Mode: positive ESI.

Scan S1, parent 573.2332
123.0439 42 C7H7O2+
124.0473 2
139.0388 100 C7H7O3+
140.0423 5
147.0440 14 C9H7O2+
151.0388 3
165.0545 22 C9H9O3+
207.0652 5 C11H11O4+
249.0755 2
291.0861 10 C15H15O6+
Annotation: Ion formula probably C30H37O11+. (p = 0.51). tR 454 s.

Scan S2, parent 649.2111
85.0283 4
119.0491 24 C8H7O+
123.0439 17 C7H7O2+
127.0387 3
135.0443 4 C8H7O2+
137.0595 94 C8H9O2+
139.0385 22 C7H7O3+
147.0437 100 C9H7O2+
149.0596 10 C9H9O2+
151.0396 3
151.0750 4 C9H11O2+
163.0388 4
165.0550 11 C9H9O3+
167.0704 18 C9H11O3+
179.0700 94 C10H11O3+
191.0713 3
193.0499 13 C10H9O4+
205.0489 3
211.0590 3
299.0909 23 C17H15O5+
317.1024 11 C17H17O6+
335.1106 3
Annotation: [M+H]+ of C31H36O15; a weak lead is COc1cc(C(c2c(O)cc(O)c3c2OC(c2ccc(O)c(O)c2)C(O)C3)C(CO)OC2OC(CO)C(O)C(O)C2O)ccc1O or something close to it. (p = 0.51). tR 457 s.

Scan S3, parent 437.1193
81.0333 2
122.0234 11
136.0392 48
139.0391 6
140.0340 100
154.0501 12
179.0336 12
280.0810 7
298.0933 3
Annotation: Ion formula probably C22H22NaO8+. This ion alone may not settle the call. Much of the strong signal is not assigned to this ion. tR 460 s.

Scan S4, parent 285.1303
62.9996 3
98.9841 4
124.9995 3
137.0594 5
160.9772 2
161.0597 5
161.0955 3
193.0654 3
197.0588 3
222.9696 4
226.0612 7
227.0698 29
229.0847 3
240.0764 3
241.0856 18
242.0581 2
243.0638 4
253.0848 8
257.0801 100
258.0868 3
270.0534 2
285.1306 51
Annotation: Ion formula probably C14H21O6+. This scan alone may not settle the call. Much of the strong signal is not assigned to this ion. tR 477 s.

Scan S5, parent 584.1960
97.0284 100 C5H5O2+
107.0492 16 C7H7O+
123.0440 28 C7H7O2+
135.0796 3
136.0389 4 C7H6NO2+
139.0393 12 C7H7O3+
154.0499 3
155.0699 16 C8H11O3+
165.0546 4 C9H9O3+
175.0756 2
187.1118 3
201.1274 4
203.1063 8 C13H15O2+
204.1107 3
229.1229 3
241.0865 6 C15H13O3+
247.1331 12 C15H19O3+
248.1365 13
263.0903 2
265.1433 38 C15H21O4+
266.1462 41
267.1505 4
Annotation: Ion formula probably C26H34NO14+. (p = 0.58). tR 455 s.

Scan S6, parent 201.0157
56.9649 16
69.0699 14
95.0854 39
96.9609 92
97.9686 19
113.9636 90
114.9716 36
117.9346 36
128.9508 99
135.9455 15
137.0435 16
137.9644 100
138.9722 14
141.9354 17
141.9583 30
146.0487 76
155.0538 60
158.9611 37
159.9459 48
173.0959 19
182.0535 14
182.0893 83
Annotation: Formula: undetermined. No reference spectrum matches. tR 451 s.

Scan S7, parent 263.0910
64.0597 2
123.0441 6 C7H7O2+ loss of C7H8O3
139.0643 2
160.9907 22
179.0012 5
191.0337 38 C10H7O4+ loss of C4H8O
192.0254 15
201.0311 11
203.0702 12 C12H11O3+ loss of C2H4O2
204.1309 3
205.0498 36 C11H9O4+ loss of C3H6O
217.0862 4 C13H13O3+ loss of CH2O2
220.0017 4
233.0447 12 C12H9O5+ loss of C2H6
245.0804 6 C14H13O4+ loss of H2O
263.0909 100 C14H15O5+ (precursor)
Annotation: Ion formula probably C14H15O5+. (p = 0.81). tR 469 s.

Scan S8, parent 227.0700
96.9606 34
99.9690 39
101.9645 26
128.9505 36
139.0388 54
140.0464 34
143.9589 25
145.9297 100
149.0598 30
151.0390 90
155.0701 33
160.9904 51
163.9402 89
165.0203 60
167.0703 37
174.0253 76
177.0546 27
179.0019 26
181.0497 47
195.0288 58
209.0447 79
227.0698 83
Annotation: Ion formula probably C12H12NaO3+. This ion alone may not settle the call. Much of the strong signal is not assigned to this ion. tR 466 s.

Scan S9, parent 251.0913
59.0491 32 C3H7O+ loss of C10H8O4
98.9614 7
98.9841 5
105.0329 8 C7H5O+ loss of C6H10O4
120.0570 100
121.0649 6 C8H9O+ loss of C5H6O4
139.9883 7
147.0440 62 C9H7O2+ loss of C4H8O3
149.0232 85 C8H5O3+ loss of C5H10O2
152.0465 6
161.0962 20 C11H13O+ loss of C2H2O4
162.0993 47
163.0753 20 C10H11O2+ loss of C3H4O3
170.0761 5
177.0551 13 C10H9O3+ loss of C3H6O2
177.0918 5 C11H13O2+ loss of C2H2O3
184.1983 5
191.0335 27 C10H7O4+ loss of C3H8O
191.0705 6 C11H11O3+ loss of C2H4O2
205.0492 7 C11H9O4+ loss of C2H6O
235.0602 6 C12H11O5+ loss of CH4
251.0915 8 C13H15O5+ (precursor)
Annotation: Ion C13H15O5+, likely [M+H]+ of C13H14O5; structure open. (p = 0.86). tR 451 s.

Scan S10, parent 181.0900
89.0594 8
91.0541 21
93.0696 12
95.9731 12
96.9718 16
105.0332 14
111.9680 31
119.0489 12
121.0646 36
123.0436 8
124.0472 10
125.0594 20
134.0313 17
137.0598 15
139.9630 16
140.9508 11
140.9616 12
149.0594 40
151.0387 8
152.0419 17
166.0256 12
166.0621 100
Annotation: Small ions: 89.0594 C4H9O2+. Formula: undetermined. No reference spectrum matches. tR 463 s.

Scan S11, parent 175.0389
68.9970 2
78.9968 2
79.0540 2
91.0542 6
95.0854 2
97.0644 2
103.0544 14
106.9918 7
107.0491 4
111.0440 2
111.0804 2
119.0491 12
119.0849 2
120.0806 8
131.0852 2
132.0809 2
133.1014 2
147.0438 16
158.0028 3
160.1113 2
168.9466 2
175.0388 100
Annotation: Neutral losses: CO to 147.0438. Formula candidates: C10H7O3+ 0.55. If right, neutral C10H6O3, [M+H]+. Under C10H7O3+: assigned ions: 147.0438 C9H7O2+, 119.0491 C8H7O+, 103.0544 C8H7+, 91.0542 C7H7+, 68.9970 C3HO2+. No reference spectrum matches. tR 457 s.

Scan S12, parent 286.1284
62.9995 5
69.0698 17 C5H9+
98.9841 10
111.1166 7 C8H15+ loss of C5H5NO6
124.9997 9
145.0646 22 C10H9O+ loss of C3H11NO5
161.0599 17 C10H9O2+ loss of C3H11NO4
163.0747 6 C10H11O2+ loss of C3H9NO4
167.0699 9 C9H11O3+ loss of C4H9NO3
173.0598 22 C11H9O2+ loss of C2H11NO4
175.0744 5 C11H11O2+ loss of C2H9NO4
179.0333 6
187.0396 5 C11H7O3+ loss of C2H13NO3
191.0702 9 C11H11O3+ loss of C2H9NO3
193.0849 17 C11H13O3+ loss of C2H7NO3
198.0526 6
205.0859 19 C12H13O3+ loss of CH7NO3
219.0644 32 C12H11O4+ loss of CH9NO2
223.0963 100 C12H15O4+ loss of CH5NO2
231.0654 34
251.0912 9 C13H15O5+ loss of H2O + NH3
259.0605 25
Annotation: Ion formula probably C13H20NO6+. (p = 0.54). tR 452 s.

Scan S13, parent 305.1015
69.0699 8 C5H9+
111.1165 6
123.0439 100 C7H7O2+ loss of C9H10O4
125.0597 5 C7H9O2+ loss of C9H8O4
137.0596 8 C8H9O2+ loss of C8H8O4
147.0437 8 C9H7O2+ loss of C7H10O4
149.0233 17 C8H5O3+ loss of C8H12O3
153.0181 6 C7H5O4+ loss of C9H12O2
153.0544 19 C8H9O3+ loss of C8H8O3
165.0545 9 C9H9O3+ loss of C7H8O3
196.9533 7
196.9894 10
197.0442 3
204.9817 4
220.0052 28
231.0650 23 C13H11O4+ loss of C3H6O2
240.9793 3
259.0596 32 C14H11O5+ loss of C2H6O
260.0633 4
263.9947 10
286.2195 3
287.0550 9
Annotation: Ion formula probably C16H17O6+. This ion alone may not settle the call. (p = 0.64). tR 473 s.

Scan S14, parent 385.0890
92.8756 5
150.8387 7
152.8086 6
175.0388 15 C10H7O3+
176.0690 7
193.0497 26 C10H9O4+ loss of C8H9NaO4
233.0416 100 C10H10NaO5+ loss of C8H8O3
323.0324 6
344.8644 7
385.0898 39 C18H18NaO8+ (precursor)
Annotation: Ion formula probably C18H18NaO8+. (p = 0.52). tR 460 s.

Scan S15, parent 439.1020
123.0437 43 C7H7O2+
136.0392 30
137.0230 6 C7H5O3+
137.0419 12
139.0395 6 C7H7O3+
140.0341 18
141.0377 5
147.0439 13 C9H7O2+
151.0387 5 C8H7O3+
155.0701 19 C8H11O3+
163.0390 16 C9H7O3+
165.0552 4 C9H9O3+
167.0705 14 C9H11O3+
177.0181 29 C9H5O4+
183.0648 19 C9H11O4+
207.0652 7 C11H11O4+
217.0496 5 C12H9O4+
241.0496 7 C14H9O4+ loss of C9H10O5
247.0596 5 C13H11O5+ loss of C10H8O4
259.0596 100 C14H11O5+ loss of C9H8O4
283.0597 16 C16H11O5+ loss of C7H8O4
311.0541 5 C17H11O6+ loss of C6H8O3
Annotation: Ion formula probably C23H19O9+. (p = 0.53). tR 464 s.

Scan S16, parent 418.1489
75.0260 2
123.0439 21 C7H7O2+
128.0705 6 C6H10NO2+
150.0912 21 C9H12NO+
163.0388 2
165.0546 3
175.0755 8 C11H11O2+
199.0750 2
204.1019 26 C12H14NO2+
220.0969 16 C12H14NO3+ loss of C9H10O5
232.0970 3
266.1021 100 C13H16NO5+ loss of C8H8O3
267.1057 5
278.1006 10 C14H16NO5+ loss of C7H8O3
Annotation: Ion C21H24NO8+, likely [M+H]+ of C21H23NO8; structure open. (p = 0.85). tR 458 s.

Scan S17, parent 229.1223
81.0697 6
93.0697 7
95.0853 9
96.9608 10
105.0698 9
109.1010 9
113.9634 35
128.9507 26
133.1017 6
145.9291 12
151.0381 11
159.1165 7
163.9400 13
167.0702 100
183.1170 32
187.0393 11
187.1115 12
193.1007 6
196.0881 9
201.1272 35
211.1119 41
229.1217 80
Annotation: Ion formula probably C15H17O2+. tR 450 s.

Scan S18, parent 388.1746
123.0439 7 C7H7O2+
177.0908 29 C11H13O2+
207.1011 2
218.1174 21 C13H16NO2+ loss of C8H10O4
236.1278 100 C13H18NO3+ loss of C8H8O3
237.1311 7
248.1277 9 C14H18NO3+ loss of C7H8O3
321.1118 3
339.1223 2
370.1643 12 C21H24NO5+ loss of H2O
388.1751 12 C21H26NO6+ (precursor)
Annotation: Ion C21H26NO6+, likely [M+H]+ of C21H25NO6; structure open. (p = 0.89). tR 456 s.

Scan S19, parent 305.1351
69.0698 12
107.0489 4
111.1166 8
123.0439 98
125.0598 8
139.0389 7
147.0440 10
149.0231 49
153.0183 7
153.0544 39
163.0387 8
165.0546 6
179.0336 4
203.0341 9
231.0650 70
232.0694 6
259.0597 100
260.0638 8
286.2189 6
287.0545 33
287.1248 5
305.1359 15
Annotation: Composition C15H22NaO5+; not identified further. This ion alone may not settle the call. tR 458 s.

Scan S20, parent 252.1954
59.0493 9 C3H7O+ loss of C12H19NO
93.0696 16 C7H9+ loss of C8H17NO2
95.0855 10 C7H11+ loss of C8H15NO2
107.0853 7 C8H11+ loss of C7H15NO2
109.1009 15 C8H13+ loss of C7H13NO2
119.0851 7 C9H11+ loss of C6H15NO2
120.0567 9
121.1008 6 C9H13+ loss of C6H13NO2
128.1068 5 C7H14NO+ loss of C8H12O
133.1007 6 C10H13+ loss of C5H13NO2
135.1165 38 C10H15+ loss of C5H11NO2
137.0957 13 C9H13O+ loss of C6H13NO
149.0230 8
165.1637 5 C12H21+ loss of C3H5NO2
175.1479 13 C13H19+ loss of C2H7NO2
189.1637 7 C14H21+ loss of CH5NO2
192.0408 5
193.1584 15 C13H21O+ loss of C2H5NO
205.0489 4
210.1847 24 C13H24NO+ loss of C2H2O
235.0595 100
252.1952 36 C15H26NO2+ (precursor)
Annotation: Ion formula probably C15H26NO2+. (p = 0.79). tR 478 s.

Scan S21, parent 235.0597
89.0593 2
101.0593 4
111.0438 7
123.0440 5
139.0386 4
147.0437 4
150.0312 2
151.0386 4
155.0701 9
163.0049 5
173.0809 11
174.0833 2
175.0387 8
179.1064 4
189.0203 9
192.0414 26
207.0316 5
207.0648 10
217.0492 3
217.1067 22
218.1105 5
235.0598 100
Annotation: Ion C12H11O5+, likely [M+H]+ of C12H10O5; structure open. tR 462 s.

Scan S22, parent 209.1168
59.0493 55 C3H7O+ loss of C9H10O2
84.9596 100
93.0694 28 C7H9+ loss of C5H8O3
107.0851 12 C8H11+ loss of C4H6O3
119.0850 13 C9H11+ loss of C3H6O3
121.0643 29 C8H9O+ loss of C4H8O2
121.1010 20 C9H13+ loss of C3H4O3
125.0592 45 C7H9O2+ loss of C5H8O
125.9865 19
135.0797 12 C9H11O+ loss of C3H6O2
145.1010 26 C11H13+ loss of CH2O2 + H2O
149.0227 33
149.0592 30 C9H9O2+ loss of C3H8O
163.0383 23
163.1115 70 C11H15O+ loss of CH2O2
169.0491 27
177.0544 34
181.0486 25
191.0700 22
191.1057 38 C12H15O2+ loss of H2O
194.0210 23
209.1158 21 C12H17O3+ (precursor)
Annotation: Composition C12H17O3+; not identified further. (p = 0.98). tR 477 s.

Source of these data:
Listed for the study as a whole: Bacteria, Fungi
MS platform: Q Exactive Plus
Study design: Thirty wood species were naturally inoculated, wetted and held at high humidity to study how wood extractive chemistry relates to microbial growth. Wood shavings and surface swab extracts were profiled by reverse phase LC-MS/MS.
This injection: material: wood shavings extract; extract: 50% methanol soak; method: reverse phase LC-MS/MS, Q Exactive Plus
Study: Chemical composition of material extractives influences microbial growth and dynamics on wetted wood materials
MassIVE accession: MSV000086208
